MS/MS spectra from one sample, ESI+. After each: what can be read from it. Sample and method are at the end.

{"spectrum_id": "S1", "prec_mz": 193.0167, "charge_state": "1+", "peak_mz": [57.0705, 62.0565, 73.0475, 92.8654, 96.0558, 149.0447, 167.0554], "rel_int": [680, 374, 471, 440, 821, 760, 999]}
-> Likely siloxane background ion. Retention time: 16.0 min.

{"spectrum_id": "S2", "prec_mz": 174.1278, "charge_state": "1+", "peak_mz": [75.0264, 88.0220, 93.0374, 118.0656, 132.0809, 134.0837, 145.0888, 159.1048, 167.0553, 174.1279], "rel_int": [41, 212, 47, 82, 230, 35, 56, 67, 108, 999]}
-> [M+H]+ of C12H15N; best candidate, uncertain: 2,2,4-Trimethyl-1,2-dihydroquinoline, CC1=CC(C)(C)Nc2ccccc21. Retention time: 16.0 min.

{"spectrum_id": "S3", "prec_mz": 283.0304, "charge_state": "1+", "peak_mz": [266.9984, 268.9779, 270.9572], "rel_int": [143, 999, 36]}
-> Likely inorganic or metal-containing ion. Retention time: 16.0 min.

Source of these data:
Source given for the study: environmental samples
MS platform: Q Exactive HF
Preparation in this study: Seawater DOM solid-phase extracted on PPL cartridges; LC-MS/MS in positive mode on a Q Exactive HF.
Sample: material: seawater dissolved organic matter; method: LC-MS/MS positive mode, Q Exactive HF; setting: incubation experiment E1; extract: PPL solid-phase extraction
Project: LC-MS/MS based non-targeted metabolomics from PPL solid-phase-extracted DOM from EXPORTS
Tags: DOM, LC-MS/MS
